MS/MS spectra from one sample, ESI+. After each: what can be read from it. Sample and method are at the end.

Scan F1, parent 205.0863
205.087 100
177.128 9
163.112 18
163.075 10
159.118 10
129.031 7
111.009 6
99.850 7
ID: Ion formula probably C12H13O3+. This scan alone may not settle the call. It comes off at 752 s.

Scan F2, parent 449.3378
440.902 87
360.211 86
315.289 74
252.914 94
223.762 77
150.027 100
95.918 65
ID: Ion formula probably C26H45N2O4+. This scan alone may not settle the call. It comes off at 744 s.

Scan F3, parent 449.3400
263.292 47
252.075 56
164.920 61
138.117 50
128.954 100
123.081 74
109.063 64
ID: Ion formula probably C26H45N2O4+. This scan alone may not settle the call. It comes off at 754 s.

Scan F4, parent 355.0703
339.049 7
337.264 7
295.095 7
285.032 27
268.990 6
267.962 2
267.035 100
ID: Likely siloxane background ion. This scan alone may not settle the call. Estimated probability 0.93. It comes off at 713 s.

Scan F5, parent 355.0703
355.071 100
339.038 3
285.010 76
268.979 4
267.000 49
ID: Likely siloxane background ion. Estimated probability 0.95. It comes off at 722 s.

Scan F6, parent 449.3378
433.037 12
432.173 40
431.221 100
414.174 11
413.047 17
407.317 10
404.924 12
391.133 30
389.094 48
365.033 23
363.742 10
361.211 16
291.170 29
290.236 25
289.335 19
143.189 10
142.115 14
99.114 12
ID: Ion formula probably C26H45N2O4+. This scan alone may not settle the call. Much of the strong signal is not assigned to this ion. It comes off at 745 s.

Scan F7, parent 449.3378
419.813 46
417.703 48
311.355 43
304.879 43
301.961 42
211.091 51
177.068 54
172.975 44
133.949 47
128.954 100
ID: Ion formula probably C26H45N2O4+. This scan alone may not settle the call. It comes off at 764 s.

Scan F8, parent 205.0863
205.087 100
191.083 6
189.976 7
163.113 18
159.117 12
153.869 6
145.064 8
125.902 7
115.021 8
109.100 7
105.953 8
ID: Ion formula probably C12H13O3+. This scan alone may not settle the call. It comes off at 762 s.

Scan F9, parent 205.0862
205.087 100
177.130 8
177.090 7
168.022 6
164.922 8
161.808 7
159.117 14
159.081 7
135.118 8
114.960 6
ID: Ion formula probably C12H13O3+. It comes off at 742 s.

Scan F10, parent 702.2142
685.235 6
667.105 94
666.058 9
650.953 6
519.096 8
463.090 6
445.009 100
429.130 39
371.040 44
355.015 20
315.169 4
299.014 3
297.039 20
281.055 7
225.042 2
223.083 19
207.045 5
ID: Likely siloxane background ion. This scan alone may not settle the call. Estimated probability 0.93. It comes off at 719 s.

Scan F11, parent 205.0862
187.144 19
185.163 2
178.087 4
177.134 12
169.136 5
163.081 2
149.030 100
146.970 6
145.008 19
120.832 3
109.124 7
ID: The ion is C12H13O3+. This scan alone may not settle the call. Much of the strong signal is not assigned to this ion. It comes off at 772 s.

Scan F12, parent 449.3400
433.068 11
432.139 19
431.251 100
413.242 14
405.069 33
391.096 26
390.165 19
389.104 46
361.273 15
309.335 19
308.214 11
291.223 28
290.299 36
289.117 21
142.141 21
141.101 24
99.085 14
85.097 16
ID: Ion formula probably C26H45N2O4+. This scan alone may not settle the call. Much of the strong signal is not assigned to this ion. It comes off at 774 s.

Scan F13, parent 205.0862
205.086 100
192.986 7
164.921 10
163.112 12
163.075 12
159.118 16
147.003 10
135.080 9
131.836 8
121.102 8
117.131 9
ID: Ion formula probably C12H13O3+. This scan alone may not settle the call. It comes off at 772 s.

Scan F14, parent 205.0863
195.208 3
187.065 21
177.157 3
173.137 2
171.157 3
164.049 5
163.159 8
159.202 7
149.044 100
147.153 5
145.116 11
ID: Ion formula probably C12H13O3+. This scan alone may not settle the call. Much of the strong signal is not assigned to this ion. It comes off at 711 s.

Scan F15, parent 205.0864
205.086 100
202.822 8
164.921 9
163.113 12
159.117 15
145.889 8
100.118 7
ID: Ion formula probably C12H13O3+. This scan alone may not settle the call. It comes off at 733 s.

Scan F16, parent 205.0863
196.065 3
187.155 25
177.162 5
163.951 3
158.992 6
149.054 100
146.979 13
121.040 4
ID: Ion formula probably C12H13O3+. This scan alone may not settle the call. Much of the strong signal is not assigned to this ion. It comes off at 753 s.

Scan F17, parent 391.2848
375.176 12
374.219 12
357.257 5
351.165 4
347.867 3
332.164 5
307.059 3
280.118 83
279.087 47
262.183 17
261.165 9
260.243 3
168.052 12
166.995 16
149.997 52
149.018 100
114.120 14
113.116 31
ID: Ion formula probably C24H39O4+. This scan alone may not settle the call. Much of the strong signal is not assigned to this ion. It comes off at 744 s.

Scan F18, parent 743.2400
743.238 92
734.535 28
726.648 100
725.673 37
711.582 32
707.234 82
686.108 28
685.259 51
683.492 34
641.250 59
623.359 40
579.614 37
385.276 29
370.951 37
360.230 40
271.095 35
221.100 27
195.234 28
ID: Ion formula probably C33H43O19+. Much of the strong signal is not assigned to this ion. It comes off at 719 s.

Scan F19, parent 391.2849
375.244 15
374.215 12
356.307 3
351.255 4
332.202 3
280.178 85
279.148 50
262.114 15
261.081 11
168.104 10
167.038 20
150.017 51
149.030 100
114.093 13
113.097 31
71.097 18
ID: Ion formula probably C24H39O4+. This scan alone may not settle the call. Much of the strong signal is not assigned to this ion. It comes off at 754 s.

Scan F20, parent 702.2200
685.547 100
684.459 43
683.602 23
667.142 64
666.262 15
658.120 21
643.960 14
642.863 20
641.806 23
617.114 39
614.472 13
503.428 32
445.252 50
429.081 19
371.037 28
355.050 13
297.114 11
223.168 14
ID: Likely siloxane background ion. This scan alone may not settle the call. Estimated probability 0.79. It comes off at 732 s.

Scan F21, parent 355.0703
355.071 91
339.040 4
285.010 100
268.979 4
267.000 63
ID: Likely siloxane background ion. Estimated probability 0.95. It comes off at 713 s.

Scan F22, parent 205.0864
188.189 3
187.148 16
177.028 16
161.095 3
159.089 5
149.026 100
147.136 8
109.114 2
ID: Ion formula probably C12H13O3+. This scan alone may not settle the call. Much of the strong signal is not assigned to this ion. It comes off at 734 s.

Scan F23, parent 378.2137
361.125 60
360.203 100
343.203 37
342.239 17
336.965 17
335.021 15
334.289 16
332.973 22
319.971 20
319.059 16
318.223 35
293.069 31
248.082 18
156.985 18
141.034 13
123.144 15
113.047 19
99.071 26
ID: Precursor loses H2O to 360.203, HCl to 342.239. It comes off at 704 s.

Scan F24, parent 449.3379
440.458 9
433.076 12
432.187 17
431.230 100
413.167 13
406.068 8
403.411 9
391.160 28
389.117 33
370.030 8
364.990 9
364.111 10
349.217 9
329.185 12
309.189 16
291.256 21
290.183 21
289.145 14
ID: Ion formula probably C26H45N2O4+. This scan alone may not settle the call. Much of the strong signal is not assigned to this ion. It comes off at 727 s.

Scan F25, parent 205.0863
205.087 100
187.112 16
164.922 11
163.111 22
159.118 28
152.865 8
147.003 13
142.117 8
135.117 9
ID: Ion formula probably C12H13O3+. This scan alone may not settle the call. It comes off at 711 s.

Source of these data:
Mass spectrometer: LTQ Velos ETD
This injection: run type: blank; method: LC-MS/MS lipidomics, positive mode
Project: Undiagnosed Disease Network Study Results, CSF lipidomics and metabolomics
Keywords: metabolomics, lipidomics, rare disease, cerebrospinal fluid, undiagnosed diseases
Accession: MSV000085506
